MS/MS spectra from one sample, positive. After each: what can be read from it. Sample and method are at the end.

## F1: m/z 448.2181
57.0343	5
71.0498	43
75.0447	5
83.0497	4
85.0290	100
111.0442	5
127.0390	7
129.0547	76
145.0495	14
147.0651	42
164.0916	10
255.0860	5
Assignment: [M+NH4]+ of C20H30O10; a weak lead is CC1OC(OC2C(O)C(CO)OC(OCCc3ccccc3)C2O)C(O)C(O)C1O or something close to it. Class: Organooxygen compounds. Observed at 4.3 min.
Peaks: 57.0343 = C3H5O+ | 71.0498 = C4H7O+ | 75.0447 = C3H7O2+ | 83.0497 = C5H7O+ | 85.0290 = C4H5O2+ | 111.0442 = C6H7O2+ | 127.0390 = C6H7O3+ | 129.0547 = C6H9O3+ | 145.0495 = C6H9O4+ | 147.0651 = C6H11O4+ | 164.0916 = C6H14NO4+ | 255.0860 = C12H15O6+
Chance of each structure for C20H30O10 [M+NH4]+: 2-Phenylethyl D-rutinoside, CC1OC(OCC2OC(OCCc3ccccc3)C(O)C(O)C2O)C(O)C(O)C1O (30%) | CC1OC(OC2C(O)C(CO)OC(OCCc3ccccc3)C2O)C(O)C(O)C1O (5%) | CC1OC(OC2C(OCCc3ccccc3)OC(CO)C(O)C2O)C(O)C(O)C1O (4%) | none of these (61%)

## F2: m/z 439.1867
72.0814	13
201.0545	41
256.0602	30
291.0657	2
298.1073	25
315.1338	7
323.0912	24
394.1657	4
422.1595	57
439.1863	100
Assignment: C24H27N2O6+; most likely C24H26N2O6 as [M+H]+. No structure assigned. Observed at 4.3 min.
Peaks: 72.0814 = C4H10N+ | 201.0545 = C12H9O3+ | 256.0602 = C14H10NO4+ | 291.0657 = C18H11O4+ | 298.1073 = C17H16NO4+ | 315.1338 = C17H19N2O4+ | 323.0912 = C19H15O5+ | 394.1657 = C23H24NO5+ | 422.1595 = C24H24NO6+ | 439.1863 = C24H27N2O6+ (precursor)

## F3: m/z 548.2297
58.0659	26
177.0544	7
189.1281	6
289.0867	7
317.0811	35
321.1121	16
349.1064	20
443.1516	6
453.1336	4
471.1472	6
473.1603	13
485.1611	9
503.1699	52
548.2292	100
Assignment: Mass differences fit C2H7N to 503.1699. Low-mass fragments fit 58.0659 C3H8N+. No confident formula. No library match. Observed at 4.5 min.

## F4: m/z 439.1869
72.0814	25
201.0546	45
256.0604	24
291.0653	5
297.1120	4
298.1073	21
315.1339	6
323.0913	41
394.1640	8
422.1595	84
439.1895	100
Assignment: C24H27N2O6+; most likely C24H26N2O6 as [M+H]+. No structure assigned. Observed at 4.3 min.
Peaks: 72.0814 = C4H10N+ | 201.0546 = C12H9O3+ | 256.0604 = C14H10NO4+ | 291.0653 = C18H11O4+ | 297.1120 = C18H17O4+ | 298.1073 = C17H16NO4+ | 315.1339 = C17H19N2O4+ | 323.0913 = C19H15O5+ | 394.1640 = C23H24NO5+ | 422.1595 = C24H24NO6+ | 439.1895 = C24H27N2O6+ (precursor)

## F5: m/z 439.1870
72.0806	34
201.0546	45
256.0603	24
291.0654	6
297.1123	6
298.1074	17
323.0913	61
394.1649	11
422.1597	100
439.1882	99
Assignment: C24H27N2O6+; most likely C24H26N2O6 as [M+H]+. No structure assigned. Observed at 4.5 min.
Peaks: 72.0806 = C4H10N+ | 201.0546 = C12H9O3+ | 256.0603 = C14H10NO4+ | 291.0654 = C18H11O4+ | 297.1123 = C18H17O4+ | 298.1074 = C17H16NO4+ | 323.0913 = C19H15O5+ | 394.1649 = C23H24NO5+ | 422.1597 = C24H24NO6+ | 439.1882 = C24H27N2O6+ (precursor)

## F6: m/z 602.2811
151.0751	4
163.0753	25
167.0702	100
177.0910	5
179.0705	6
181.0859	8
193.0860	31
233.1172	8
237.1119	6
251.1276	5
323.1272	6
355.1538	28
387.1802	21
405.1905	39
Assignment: [M+NH4]+ of C28H40O13; a weak lead is COc1cc(CC(CO)C(COC2OC(CO)C(O)C(O)C2O)Cc2cc(OC)c(O)c(OC)c2)cc(OC)c1O or something close to it. Class: Lignan glycosides. Observed at 4.3 min.
Peaks: 151.0751 = C9H11O2+ | 163.0753 = C10H11O2+ | 167.0702 = C9H11O3+ | 177.0910 = C11H13O2+ | 179.0705 = C10H11O3+ | 181.0859 = C10H13O3+ | 193.0860 = C11H13O3+ | 233.1172 = C14H17O3+ | 237.1119 = C13H17O4+ | 251.1276 = C14H19O4+ | 323.1272 = C20H19O4+ | 405.1905 = C22H29O7+
Chance of each structure for C28H40O13 [M+NH4]+: COc1cc(CC(CO)C(COC2OC(CO)C(O)C(O)C2O)Cc2cc(OC)c(O)c(OC)c2)cc(OC)c1O (23%) | COCC(Cc1cc(OC)c(O)c(OC)c1)C(COC1OC(CO)C(O)C(O)C1O)Cc1cc(O)c(O)c(OC)c1 (4%) | COc1cc(CC(CO)C(CO)Cc2cc(OC)c(OC3OC(CO)C(O)C(O)C3O)c(OC)c2)cc(OC)c1O (3%) | none of these (70%)

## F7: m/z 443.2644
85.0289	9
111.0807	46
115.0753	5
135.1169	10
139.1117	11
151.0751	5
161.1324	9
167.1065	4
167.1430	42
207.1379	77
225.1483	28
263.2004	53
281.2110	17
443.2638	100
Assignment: Tentative composition C23H39O8+. Observed at 4.5 min.
Peaks: 85.0289 = C4H5O2+ | 111.0807 = C7H11O+ | 115.0753 = C6H11O2+ | 135.1169 = C10H15+ | 139.1117 = C9H15O+ | 151.0751 = C9H11O2+ | 161.1324 = C12H17+ | 167.1065 = C10H15O2+ | 167.1430 = C11H19O+ | 207.1379 = C13H19O2+ | 225.1483 = C13H21O3+ | 263.2004 = C17H27O2+ | 281.2110 = C17H29O3+ | 443.2638 = C23H39O8+ (precursor)

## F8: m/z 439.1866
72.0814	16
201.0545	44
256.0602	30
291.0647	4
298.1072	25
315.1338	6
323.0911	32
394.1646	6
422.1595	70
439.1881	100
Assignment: C24H27N2O6+; most likely C24H26N2O6 as [M+H]+. No structure assigned. Observed at 4.3 min.
Peaks: 72.0814 = C4H10N+ | 201.0545 = C12H9O3+ | 256.0602 = C14H10NO4+ | 291.0647 = C18H11O4+ | 298.1072 = C17H16NO4+ | 315.1338 = C17H19N2O4+ | 323.0911 = C19H15O5+ | 394.1646 = C23H24NO5+ | 422.1595 = C24H24NO6+ | 439.1881 = C24H27N2O6+ (precursor)

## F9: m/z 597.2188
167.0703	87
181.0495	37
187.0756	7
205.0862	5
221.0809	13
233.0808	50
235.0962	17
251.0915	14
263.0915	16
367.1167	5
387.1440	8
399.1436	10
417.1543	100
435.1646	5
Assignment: [M+H]+ of C28H36O14; a weak lead is COc1cc(C(=O)C2COC(c3cc(OC)c(OC4OC(CO)C(O)C(O)C4O)c(OC)c3)C2CO)cc(OC)c1O or something close to it. Observed at 4.5 min.
Peaks: 167.0703 = C9H11O3+ | 181.0495 = C9H9O4+ | 187.0756 = C12H11O2+ | 205.0862 = C12H13O3+ | 221.0809 = C12H13O4+ | 233.0808 = C13H13O4+ | 235.0962 = C13H15O4+ | 251.0915 = C13H15O5+ | 263.0915 = C14H15O5+ | 387.1440 = C21H23O7+ | 399.1436 = C22H23O7+ | 417.1543 = C22H25O8+ | 435.1646 = C22H27O9+

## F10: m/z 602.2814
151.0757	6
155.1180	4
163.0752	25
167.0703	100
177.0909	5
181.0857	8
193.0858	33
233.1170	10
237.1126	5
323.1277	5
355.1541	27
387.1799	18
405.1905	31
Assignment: [M+NH4]+ of C28H40O13; a weak lead is COc1cc(CC(CO)C(COC2OC(CO)C(O)C(O)C2O)Cc2cc(OC)c(O)c(OC)c2)cc(OC)c1O or something close to it. Class: Lignan glycosides. Observed at 4.3 min.
Peaks: 151.0757 = C9H11O2+ | 163.0752 = C10H11O2+ | 167.0703 = C9H11O3+ | 177.0909 = C11H13O2+ | 181.0857 = C10H13O3+ | 193.0858 = C11H13O3+ | 233.1170 = C14H17O3+ | 237.1126 = C13H17O4+ | 323.1277 = C20H19O4+ | 405.1905 = C22H29O7+
Chance of each structure for C28H40O13 [M+NH4]+: COc1cc(CC(CO)C(COC2OC(CO)C(O)C(O)C2O)Cc2cc(OC)c(O)c(OC)c2)cc(OC)c1O (23%) | COCC(Cc1cc(OC)c(O)c(OC)c1)C(COC1OC(CO)C(O)C(O)C1O)Cc1cc(O)c(O)c(OC)c1 (4%) | COc1cc(CC(CO)C(CO)Cc2cc(OC)c(OC3OC(CO)C(O)C(O)C3O)c(OC)c2)cc(OC)c1O (3%) | none of these (70%)

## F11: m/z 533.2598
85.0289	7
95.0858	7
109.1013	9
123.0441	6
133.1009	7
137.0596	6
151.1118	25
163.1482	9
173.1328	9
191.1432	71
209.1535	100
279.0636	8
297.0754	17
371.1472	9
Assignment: C25H41O12+; most likely C25H40O12 as [M+H]+. No structure assigned. Observed at 4.3 min.
Peaks: 85.0289 = C4H5O2+ | 95.0858 = C7H11+ | 109.1013 = C8H13+ | 123.0441 = C7H7O2+ | 133.1009 = C10H13+ | 137.0596 = C8H9O2+ | 151.1118 = C10H15O+ | 163.1482 = C12H19+ | 173.1328 = C13H17+ | 191.1432 = C13H19O+ | 209.1535 = C13H21O2+

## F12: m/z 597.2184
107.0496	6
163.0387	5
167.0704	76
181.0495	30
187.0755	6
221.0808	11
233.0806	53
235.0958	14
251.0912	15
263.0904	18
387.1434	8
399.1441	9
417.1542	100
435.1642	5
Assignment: [M+H]+ of C28H36O14; a weak lead is COc1cc(C(=O)C2COC(c3cc(OC)c(OC4OC(CO)C(O)C(O)C4O)c(OC)c3)C2CO)cc(OC)c1O or something close to it. Observed at 4.5 min.
Peaks: 107.0496 = C7H7O+ | 163.0387 = C9H7O3+ | 167.0704 = C9H11O3+ | 181.0495 = C9H9O4+ | 187.0755 = C12H11O2+ | 221.0808 = C12H13O4+ | 233.0806 = C13H13O4+ | 235.0958 = C13H15O4+ | 251.0912 = C13H15O5+ | 263.0904 = C14H15O5+ | 387.1434 = C21H23O7+ | 399.1441 = C22H23O7+ | 417.1542 = C22H25O8+ | 435.1642 = C22H27O9+

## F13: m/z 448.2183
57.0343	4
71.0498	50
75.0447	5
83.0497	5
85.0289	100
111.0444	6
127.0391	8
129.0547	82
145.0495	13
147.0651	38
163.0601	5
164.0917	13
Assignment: [M+NH4]+ of C20H30O10; a weak lead is CC1OC(OC2C(O)C(CO)OC(OCCc3ccccc3)C2O)C(O)C(O)C1O or something close to it. Class: Organooxygen compounds. Observed at 4.3 min.
Peaks: 57.0343 = C3H5O+ | 71.0498 = C4H7O+ | 75.0447 = C3H7O2+ | 83.0497 = C5H7O+ | 85.0289 = C4H5O2+ | 111.0444 = C6H7O2+ | 127.0391 = C6H7O3+ | 129.0547 = C6H9O3+ | 145.0495 = C6H9O4+ | 147.0651 = C6H11O4+ | 163.0601 = C6H11O5+ | 164.0917 = C6H14NO4+
Chance of each structure for C20H30O10 [M+NH4]+: 2-Phenylethyl D-rutinoside, CC1OC(OCC2OC(OCCc3ccccc3)C(O)C(O)C2O)C(O)C(O)C1O (30%) | CC1OC(OC2C(O)C(CO)OC(OCCc3ccccc3)C2O)C(O)C(O)C1O (5%) | CC1OC(OC2C(OCCc3ccccc3)OC(CO)C(O)C2O)C(O)C(O)C1O (4%) | none of these (61%)

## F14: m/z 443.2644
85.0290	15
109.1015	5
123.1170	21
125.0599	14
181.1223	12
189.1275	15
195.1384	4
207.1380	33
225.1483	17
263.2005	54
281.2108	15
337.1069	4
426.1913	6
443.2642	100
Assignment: Tentative composition C23H39O8+. Observed at 4.2 min.
Peaks: 85.0290 = C4H5O2+ | 109.1015 = C8H13+ | 123.1170 = C9H15+ | 125.0599 = C7H9O2+ | 181.1223 = C11H17O2+ | 189.1275 = C13H17O+ | 195.1384 = C12H19O2+ | 207.1380 = C13H19O2+ | 225.1483 = C13H21O3+ | 263.2005 = C17H27O2+ | 281.2108 = C17H29O3+ | 443.2642 = C23H39O8+ (precursor)

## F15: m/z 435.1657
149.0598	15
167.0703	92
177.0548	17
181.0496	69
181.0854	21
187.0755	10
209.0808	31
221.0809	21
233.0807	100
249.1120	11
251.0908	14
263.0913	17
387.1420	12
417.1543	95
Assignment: [M+H]+ of C22H26O9; a weak lead is Ciwujiatone, COc1cc(C(=O)C2COC(c3cc(OC)c(O)c(OC)c3)C2CO)cc(OC)c1O or something close to it. Class: Furanoid lignans. Observed at 4.5 min.
Peaks: 149.0598 = C9H9O2+ | 167.0703 = C9H11O3+ | 177.0548 = C10H9O3+ | 181.0496 = C9H9O4+ | 181.0854 = C10H13O3+ | 187.0755 = C12H11O2+ | 209.0808 = C11H13O4+ | 221.0809 = C12H13O4+ | 233.0807 = C13H13O4+ | 249.1120 = C14H17O4+ | 251.0908 = C13H15O5+ | 263.0913 = C14H15O5+ | 417.1543 = C22H25O8+
Chance of each structure for C22H26O9 [M+H]+: Ciwujiatone, COc1cc(C(=O)C2COC(c3cc(OC)c(O)c(OC)c3)C2CO)cc(OC)c1O (43%) | COc1cc(C2OCC3C2COC3(O)c2cc(OC)c(O)c(OC)c2)cc(OC)c1O (in silico) (3%) | none of these (54%)

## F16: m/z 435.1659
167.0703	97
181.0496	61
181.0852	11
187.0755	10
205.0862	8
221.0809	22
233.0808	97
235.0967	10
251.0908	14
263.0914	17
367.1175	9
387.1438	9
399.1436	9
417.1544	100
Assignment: [M+H]+ of C22H26O9; a weak lead is Ciwujiatone, COc1cc(C(=O)C2COC(c3cc(OC)c(O)c(OC)c3)C2CO)cc(OC)c1O or something close to it. Class: Furanoid lignans. Observed at 4.5 min.
Peaks: 167.0703 = C9H11O3+ | 181.0496 = C9H9O4+ | 181.0852 = C10H13O3+ | 187.0755 = C12H11O2+ | 205.0862 = C12H13O3+ | 221.0809 = C12H13O4+ | 233.0808 = C13H13O4+ | 235.0967 = C13H15O4+ | 251.0908 = C13H15O5+ | 263.0914 = C14H15O5+ | 367.1175 = C21H19O6+ | 387.1438 = C21H23O7+ | 399.1436 = C22H23O7+ | 417.1544 = C22H25O8+
Chance of each structure for C22H26O9 [M+H]+: Ciwujiatone, COc1cc(C(=O)C2COC(c3cc(OC)c(O)c(OC)c3)C2CO)cc(OC)c1O (44%) | COc1cc(C2OCC3C2COC3(O)c2cc(OC)c(O)c(OC)c2)cc(OC)c1O (in silico) (3%) | none of these (53%)

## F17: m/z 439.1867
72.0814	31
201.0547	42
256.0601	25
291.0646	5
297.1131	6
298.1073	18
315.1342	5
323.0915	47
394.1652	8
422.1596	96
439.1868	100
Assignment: C24H27N2O6+; most likely C24H26N2O6 as [M+H]+. No structure assigned. Observed at 4.4 min.
Peaks: 72.0814 = C4H10N+ | 201.0547 = C12H9O3+ | 256.0601 = C14H10NO4+ | 291.0646 = C18H11O4+ | 297.1131 = C18H17O4+ | 298.1073 = C17H16NO4+ | 315.1342 = C17H19N2O4+ | 323.0915 = C19H15O5+ | 394.1652 = C23H24NO5+ | 422.1596 = C24H24NO6+ | 439.1868 = C24H27N2O6+ (precursor)

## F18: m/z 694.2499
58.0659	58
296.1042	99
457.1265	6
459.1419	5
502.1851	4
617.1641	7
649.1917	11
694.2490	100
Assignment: Mass differences fit C2H7N to 649.1917. Tentative formulas, best first: C36H40NO13+ 0.81. Top candidate: [M+H]+ of C36H39NO13. If C36H40NO13+: fragments: 649.1917 C34H33O13+, 617.1641 C33H29O12+, 502.1851 C29H28NO7+, 459.1419 C27H23O7+, 457.1265 C27H21O7+, 58.0659 C3H8N+. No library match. Observed at 4.3 min.

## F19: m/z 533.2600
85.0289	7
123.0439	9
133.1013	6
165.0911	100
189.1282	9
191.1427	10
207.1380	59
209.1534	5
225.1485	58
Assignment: Tentative composition C25H41O12+. Observed at 4.4 min.
Peaks: 85.0289 = C4H5O2+ | 123.0439 = C7H7O2+ | 133.1013 = C10H13+ | 165.0911 = C10H13O2+ | 189.1282 = C13H17O+ | 191.1427 = C13H19O+ | 207.1380 = C13H19O2+ | 209.1534 = C13H21O2+ | 225.1485 = C13H21O3+
Chance of each structure for C25H40O12 [M+H]+: CC1=CC(=O)C(O)C(C)(C)C1C=CC(C)OC1OC(COC2OC(C)C(O)C(O)C2O)C(O)C(O)C1O (18%) | none of these (82%)

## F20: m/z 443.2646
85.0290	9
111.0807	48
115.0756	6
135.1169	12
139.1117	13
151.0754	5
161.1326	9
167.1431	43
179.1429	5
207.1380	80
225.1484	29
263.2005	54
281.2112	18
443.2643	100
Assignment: Tentative composition C23H39O8+. Observed at 4.5 min.
Peaks: 85.0290 = C4H5O2+ | 111.0807 = C7H11O+ | 115.0756 = C6H11O2+ | 135.1169 = C10H15+ | 139.1117 = C9H15O+ | 151.0754 = C9H11O2+ | 161.1326 = C12H17+ | 167.1431 = C11H19O+ | 179.1429 = C12H19O+ | 207.1380 = C13H19O2+ | 225.1484 = C13H21O3+ | 263.2005 = C17H27O2+ | 281.2112 = C17H29O3+ | 443.2643 = C23H39O8+ (precursor)

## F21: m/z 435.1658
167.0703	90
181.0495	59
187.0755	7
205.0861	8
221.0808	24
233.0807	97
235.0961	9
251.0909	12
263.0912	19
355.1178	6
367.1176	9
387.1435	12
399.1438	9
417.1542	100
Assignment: [M+H]+ of C22H26O9; a weak lead is Ciwujiatone, COc1cc(C(=O)C2COC(c3cc(OC)c(O)c(OC)c3)C2CO)cc(OC)c1O or something close to it. Observed at 4.5 min.
Peaks: 167.0703 = C9H11O3+ | 181.0495 = C9H9O4+ | 187.0755 = C12H11O2+ | 205.0861 = C12H13O3+ | 221.0808 = C12H13O4+ | 233.0807 = C13H13O4+ | 235.0961 = C13H15O4+ | 251.0909 = C13H15O5+ | 263.0912 = C14H15O5+ | 355.1178 = C20H19O6+ | 367.1176 = C21H19O6+ | 387.1435 = C21H23O7+ | 399.1438 = C22H23O7+ | 417.1542 = C22H25O8+
Chance of each structure for C22H26O9 [M+H]+: Ciwujiatone, COc1cc(C(=O)C2COC(c3cc(OC)c(O)c(OC)c3)C2CO)cc(OC)c1O (44%) | COc1cc(C2OCC3C2COC3(O)c2cc(OC)c(O)c(OC)c2)cc(OC)c1O (in silico) (3%) | none of these (53%)

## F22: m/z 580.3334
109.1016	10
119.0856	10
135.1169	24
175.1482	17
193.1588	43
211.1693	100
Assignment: Tentative composition C27H50NO12+. Observed at 4.4 min.
Peaks: 109.1016 = C8H13+ | 119.0856 = C9H11+ | 135.1169 = C10H15+ | 175.1482 = C13H19+ | 193.1588 = C13H21O+ | 211.1693 = C13H23O2+

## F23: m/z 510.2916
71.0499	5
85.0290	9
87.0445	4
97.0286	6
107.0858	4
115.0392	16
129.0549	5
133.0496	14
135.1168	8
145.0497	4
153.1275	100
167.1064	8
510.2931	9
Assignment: Tentative composition C23H44NO11+. Observed at 4.5 min.
Peaks: 71.0499 = C4H7O+ | 85.0290 = C4H5O2+ | 87.0445 = C4H7O2+ | 97.0286 = C5H5O2+ | 107.0858 = C8H11+ | 115.0392 = C5H7O3+ | 129.0549 = C6H9O3+ | 133.0496 = C5H9O4+ | 135.1168 = C10H15+ | 145.0497 = C6H9O4+ | 153.1275 = C10H17O+ | 167.1064 = C10H15O2+ | 510.2931 = C23H44NO11+ (precursor)

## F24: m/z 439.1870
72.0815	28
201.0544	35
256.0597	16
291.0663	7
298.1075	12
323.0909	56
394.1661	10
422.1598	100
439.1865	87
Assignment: C24H27N2O6+; most likely C24H26N2O6 as [M+H]+. No structure assigned. Observed at 4.4 min.
Peaks: 72.0815 = C4H10N+ | 201.0544 = C12H9O3+ | 256.0597 = C14H10NO4+ | 291.0663 = C18H11O4+ | 298.1075 = C17H16NO4+ | 323.0909 = C19H15O5+ | 394.1661 = C23H24NO5+ | 422.1598 = C24H24NO6+ | 439.1865 = C24H27N2O6+ (precursor)

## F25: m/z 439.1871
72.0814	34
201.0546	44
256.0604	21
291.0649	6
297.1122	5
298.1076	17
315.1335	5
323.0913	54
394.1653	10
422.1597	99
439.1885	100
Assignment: C24H27N2O6+; most likely C24H26N2O6 as [M+H]+. No structure assigned. Observed at 4.5 min.
Peaks: 72.0814 = C4H10N+ | 201.0546 = C12H9O3+ | 256.0604 = C14H10NO4+ | 291.0649 = C18H11O4+ | 297.1122 = C18H17O4+ | 298.1076 = C17H16NO4+ | 315.1335 = C17H19N2O4+ | 323.0913 = C19H15O5+ | 394.1653 = C23H24NO5+ | 422.1597 = C24H24NO6+ | 439.1885 = C24H27N2O6+ (precursor)

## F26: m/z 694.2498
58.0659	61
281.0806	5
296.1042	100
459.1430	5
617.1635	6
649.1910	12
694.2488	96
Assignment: Mass differences fit C2H7N to 649.1910. Tentative formulas, best first: C36H40NO13+ 0.66. Top candidate: [M+H]+ of C36H39NO13. If C36H40NO13+: assigned ions: 649.1910 C34H33O13+, 617.1635 C33H29O12+, 459.1430 C27H23O7+, 281.0806 C17H13O4+, 58.0659 C3H8N+. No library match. Observed at 4.3 min.

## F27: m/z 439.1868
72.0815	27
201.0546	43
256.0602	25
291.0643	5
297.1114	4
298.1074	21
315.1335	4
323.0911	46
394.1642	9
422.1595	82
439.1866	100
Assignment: C24H27N2O6+; most likely C24H26N2O6 as [M+H]+. No structure assigned. Observed at 4.3 min.
Peaks: 72.0815 = C4H10N+ | 201.0546 = C12H9O3+ | 256.0602 = C14H10NO4+ | 291.0643 = C18H11O4+ | 297.1114 = C18H17O4+ | 298.1074 = C17H16NO4+ | 315.1335 = C17H19N2O4+ | 323.0911 = C19H15O5+ | 394.1642 = C23H24NO5+ | 422.1595 = C24H24NO6+ | 439.1866 = C24H27N2O6+ (precursor)

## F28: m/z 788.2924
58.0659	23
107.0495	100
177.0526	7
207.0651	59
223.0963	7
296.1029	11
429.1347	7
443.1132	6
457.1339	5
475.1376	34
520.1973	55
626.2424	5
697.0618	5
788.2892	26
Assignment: Low-mass fragments fit 107.0495 C7H7O+, 58.0659 C3H8N+. No confident formula. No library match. Observed at 4.5 min.

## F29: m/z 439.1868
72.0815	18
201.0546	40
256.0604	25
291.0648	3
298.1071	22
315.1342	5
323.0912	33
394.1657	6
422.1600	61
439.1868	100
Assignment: C24H27N2O6+; most likely C24H26N2O6 as [M+H]+. No structure assigned. Observed at 4.3 min.
Peaks: 72.0815 = C4H10N+ | 201.0546 = C12H9O3+ | 256.0604 = C14H10NO4+ | 291.0648 = C18H11O4+ | 298.1071 = C17H16NO4+ | 315.1342 = C17H19N2O4+ | 323.0912 = C19H15O5+ | 394.1657 = C23H24NO5+ | 422.1600 = C24H24NO6+ | 439.1868 = C24H27N2O6+ (precursor)

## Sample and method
Species: Nandina domestica
Acquired on: Orbitrap Fusion
This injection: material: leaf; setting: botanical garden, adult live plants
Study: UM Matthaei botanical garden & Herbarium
